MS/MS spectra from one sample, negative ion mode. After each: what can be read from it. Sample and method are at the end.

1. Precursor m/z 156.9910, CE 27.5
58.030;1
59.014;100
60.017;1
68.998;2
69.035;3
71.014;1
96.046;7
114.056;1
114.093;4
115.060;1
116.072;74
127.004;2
Losses from the precursor: H3PO4 to 59.014. Low-mass fragments fit 59.014 C2H3O2-.

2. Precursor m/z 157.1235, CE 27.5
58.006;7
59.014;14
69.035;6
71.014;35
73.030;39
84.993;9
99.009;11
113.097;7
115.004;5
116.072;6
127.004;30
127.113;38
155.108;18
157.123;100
Likely formula C9H18O2 ([M-H]-, ion C9H17O2-).
Fragment ions: m/z 157.123 C9H17O2- precursor; m/z 127.113 C8H15O-; m/z 113.097 C7H13O-; m/z 73.030 C3H5O2-; m/z 71.014 C3H3O2-; m/z 69.035 C4H5O-; m/z 59.014 C2H3O2-

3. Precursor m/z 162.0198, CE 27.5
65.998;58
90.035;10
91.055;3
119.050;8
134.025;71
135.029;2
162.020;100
Tentatively 6-hydroxy-2,3-dihydro-1H-indole-2,3-dione, O=C1Nc2cc(O)ccc2C1=O or a related isomer (C8H5NO3, [M-H]-).
Fragment ions: m/z 162.020 C8H4NO3- precursor; m/z 134.025 C7H4NO2-; m/z 90.035 C6H4N-; m/z 65.998 C3NO-
Candidates for C8H5NO3 [M-H]-, with the chance of each: 6-hydroxy-2,3-dihydro-1H-indole-2,3-dione, O=C1Nc2cc(O)ccc2C1=O, p=0.20; 5-hydroxy-1H-indole-2,3-dione, O=C1Nc2ccc(O)cc2C1=O, p=0.13; 7-hydroxy-1H-indole-4,5-dione, O=C1C=C(O)c2[nH]ccc2C1=O, p=0.08; other, p=0.59

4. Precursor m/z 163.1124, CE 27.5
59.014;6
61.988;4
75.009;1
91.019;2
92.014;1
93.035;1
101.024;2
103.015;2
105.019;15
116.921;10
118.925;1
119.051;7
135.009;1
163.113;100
Unassigned.

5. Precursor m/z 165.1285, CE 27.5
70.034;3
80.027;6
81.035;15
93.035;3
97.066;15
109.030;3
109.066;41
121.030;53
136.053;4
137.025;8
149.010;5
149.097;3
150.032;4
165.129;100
Likely formula C11H18O ([M-H]-, ion C11H17O-).
Fragment ions: m/z 165.129 C11H17O- precursor; m/z 149.097 C10H13O-; m/z 109.066 C7H9O-; m/z 97.066 C6H9O-; m/z 93.035 C6H5O-; m/z 81.035 C5H5O-; m/z 80.027 C5H4O-•

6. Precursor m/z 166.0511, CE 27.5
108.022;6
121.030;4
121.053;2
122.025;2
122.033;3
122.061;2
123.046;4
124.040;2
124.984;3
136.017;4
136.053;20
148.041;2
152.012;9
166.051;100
The ion is C8H8NO3-.

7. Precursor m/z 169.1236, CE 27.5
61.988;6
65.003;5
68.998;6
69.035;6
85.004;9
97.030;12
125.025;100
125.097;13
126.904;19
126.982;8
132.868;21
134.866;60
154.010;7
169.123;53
The ion is C10H17O2-. Some main peaks are unassigned, so the spectrum may be mixed.

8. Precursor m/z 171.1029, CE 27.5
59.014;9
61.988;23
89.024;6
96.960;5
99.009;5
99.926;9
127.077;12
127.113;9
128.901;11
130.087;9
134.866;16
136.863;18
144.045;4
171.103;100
The ion is C9H15O3-.

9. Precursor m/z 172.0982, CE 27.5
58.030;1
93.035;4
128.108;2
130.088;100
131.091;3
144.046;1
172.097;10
Tentatively N-acetyl-l-leucine, CC(=O)NC(CC(C)C)C(=O)O or a related isomer (C8H15NO3, [M-H]-). Class: Carboxylic acids and derivatives.
Fragment ions: m/z 172.097 C8H14NO3- precursor; m/z 130.088 C6H12NO2-
Candidates for C8H15NO3 [M-H]-, with the chance of each: N-acetyl-l-leucine, CC(=O)NC(CC(C)C)C(=O)O, p=0.52; N-Acetyl-allo-isoleucine, CCC(C)C(NC(C)=O)C(=O)O, p=0.19; other, p=0.29

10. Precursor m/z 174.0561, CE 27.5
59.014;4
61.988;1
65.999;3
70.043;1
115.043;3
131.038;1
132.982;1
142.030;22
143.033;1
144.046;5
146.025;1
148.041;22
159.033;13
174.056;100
Tentatively Methyl indole-3-carboxylate, COC(=O)c1c[nH]c2ccccc12 or a related isomer (C10H9NO2, [M-H]-).
Fragment ions: m/z 174.056 C10H8NO2- precursor; m/z 159.033 C9H5NO2-•; m/z 148.041 C8H6NO2-; m/z 144.046 C9H6NO-; m/z 115.043 C8H5N-•; m/z 65.999 C3NO-; m/z 59.014 C2H3O2-
Candidates for C10H9NO2 [M-H]-, with the chance of each: Methyl indole-3-carboxylate, COC(=O)c1c[nH]c2ccccc12, p=0.37; methyl 2-isocyano-2-phenylacetate, [C-]#[N+]C(C(=O)OC)c1ccccc1, p=0.03; other, p=0.60

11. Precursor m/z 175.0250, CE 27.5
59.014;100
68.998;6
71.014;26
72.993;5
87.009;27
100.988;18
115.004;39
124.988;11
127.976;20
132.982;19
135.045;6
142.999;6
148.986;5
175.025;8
Tentative composition C6H7O6-. The call may need more than this one scan.
Fragment ions: m/z 175.025 C6H7O6- precursor; m/z 142.999 C5H3O5-; m/z 127.976 C4O5-•; m/z 115.004 C4H3O4-; m/z 100.988 C3HO4-; m/z 87.009 C3H3O3-; m/z 72.993 C2HO3-; m/z 71.014 C3H3O2-; m/z 68.998 C3HO2-; m/z 59.014 C2H3O2-

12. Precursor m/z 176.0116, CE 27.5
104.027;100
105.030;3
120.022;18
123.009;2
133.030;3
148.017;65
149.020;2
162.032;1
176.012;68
Losses from the precursor: CO to 148.017. Formula candidates: C6H7ClNO3- (score 0.39, explains 80%).

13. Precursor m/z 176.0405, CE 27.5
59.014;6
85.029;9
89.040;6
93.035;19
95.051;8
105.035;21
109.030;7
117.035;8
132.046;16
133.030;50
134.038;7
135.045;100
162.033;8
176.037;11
Low-mass fragments fit 95.051 C6H7O-, 85.029 C4H5O2-, 59.014 C2H3O2-.

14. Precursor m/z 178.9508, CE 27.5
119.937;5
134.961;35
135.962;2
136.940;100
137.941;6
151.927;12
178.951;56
Reads as inorganic or metal-containing ion.

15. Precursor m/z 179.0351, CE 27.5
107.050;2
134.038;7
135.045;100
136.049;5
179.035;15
Likely Caffeic acid, O=C(O)C=Cc1ccc(O)c(O)c1 (C9H8O4, [M-H]-). Class: Cinnamic acids and derivatives.
Fragment ions: m/z 179.035 C9H7O4- precursor; m/z 135.045 C8H7O2-
Candidates for C9H8O4 [M-H]-, with the chance of each: Caffeic acid, O=C(O)C=Cc1ccc(O)c(O)c1, p=0.87; other, p=0.13

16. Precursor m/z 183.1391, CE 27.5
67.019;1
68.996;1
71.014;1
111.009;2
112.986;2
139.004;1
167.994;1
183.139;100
The ion is C11H19O2-.

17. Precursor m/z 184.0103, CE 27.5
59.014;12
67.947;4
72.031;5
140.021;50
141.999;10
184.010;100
Losses from the precursor: C2H2O to 141.999, CO2 to 140.021. Formula candidates: C4H10NO3S2- (score 0.44, explains 58%).

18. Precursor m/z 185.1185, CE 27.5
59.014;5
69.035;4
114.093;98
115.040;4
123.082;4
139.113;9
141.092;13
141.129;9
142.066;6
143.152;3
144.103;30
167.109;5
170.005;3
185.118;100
The ion is C10H17O3-. Some main peaks are unassigned, so the spectrum may be mixed.

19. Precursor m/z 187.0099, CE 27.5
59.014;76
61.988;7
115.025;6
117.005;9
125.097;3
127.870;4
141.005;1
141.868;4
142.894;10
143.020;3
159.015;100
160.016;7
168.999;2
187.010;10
Losses from the precursor: CO to 159.015.

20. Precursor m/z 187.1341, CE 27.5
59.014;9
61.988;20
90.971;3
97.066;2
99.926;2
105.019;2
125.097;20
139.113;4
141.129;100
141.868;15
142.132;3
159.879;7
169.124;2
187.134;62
Tentative composition C10H19O3-. The call may need more than this one scan.
Fragment ions: m/z 187.134 C10H19O3- precursor; m/z 141.129 C9H17O-; m/z 139.113 C9H15O-; m/z 125.097 C8H13O-; m/z 59.014 C2H3O2-

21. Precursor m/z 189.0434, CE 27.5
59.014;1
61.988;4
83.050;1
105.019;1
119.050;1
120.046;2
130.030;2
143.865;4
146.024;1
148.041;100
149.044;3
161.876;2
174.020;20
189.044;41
Formula candidates: C7H10ClN2O2- (score 0.28, explains 70%).

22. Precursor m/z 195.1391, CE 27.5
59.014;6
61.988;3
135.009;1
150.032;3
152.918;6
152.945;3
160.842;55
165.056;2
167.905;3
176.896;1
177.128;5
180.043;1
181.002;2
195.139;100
The ion is C12H19O2-.

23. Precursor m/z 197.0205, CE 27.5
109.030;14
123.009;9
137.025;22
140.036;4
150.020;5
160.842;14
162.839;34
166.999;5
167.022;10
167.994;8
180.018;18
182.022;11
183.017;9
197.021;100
The ion is C7H5N2O5-.

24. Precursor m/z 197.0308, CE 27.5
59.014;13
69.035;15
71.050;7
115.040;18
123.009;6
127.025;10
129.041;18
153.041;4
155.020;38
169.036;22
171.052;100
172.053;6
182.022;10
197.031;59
Losses from the precursor: CO to 169.036, C2H2O to 155.020. Low-mass fragments fit 59.014 C2H3O2-.

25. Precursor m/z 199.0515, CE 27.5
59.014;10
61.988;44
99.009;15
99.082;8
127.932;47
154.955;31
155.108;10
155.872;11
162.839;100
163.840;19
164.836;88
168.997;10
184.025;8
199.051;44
Low-mass fragments fit 99.082 C6H11O-, 59.014 C2H3O2-.

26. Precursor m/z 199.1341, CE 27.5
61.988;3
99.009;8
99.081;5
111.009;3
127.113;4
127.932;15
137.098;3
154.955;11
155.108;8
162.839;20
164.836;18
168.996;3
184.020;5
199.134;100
The ion is C11H19O3-.

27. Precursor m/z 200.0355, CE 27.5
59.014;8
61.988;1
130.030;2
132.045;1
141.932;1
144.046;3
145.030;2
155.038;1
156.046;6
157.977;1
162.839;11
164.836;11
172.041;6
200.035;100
Tentative composition C11H6NO3-.

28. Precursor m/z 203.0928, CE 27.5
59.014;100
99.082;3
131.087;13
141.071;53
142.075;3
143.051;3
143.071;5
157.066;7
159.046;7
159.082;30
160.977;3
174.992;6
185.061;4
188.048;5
Tentative composition C9H15O5-.
Fragment ions: m/z 143.071 C7H11O3-; m/z 59.014 C2H3O2-

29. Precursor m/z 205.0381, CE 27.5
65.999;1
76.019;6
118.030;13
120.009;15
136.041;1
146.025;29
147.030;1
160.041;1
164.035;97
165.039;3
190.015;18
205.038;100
Formula candidates: C6H10N2O4P- (score 0.15, explains 92%); C7H10ClN2O3- (score 0.10, explains 92%).

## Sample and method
Study organism: Clematis chinensis
Mass spectrometer: Q Exactive
Data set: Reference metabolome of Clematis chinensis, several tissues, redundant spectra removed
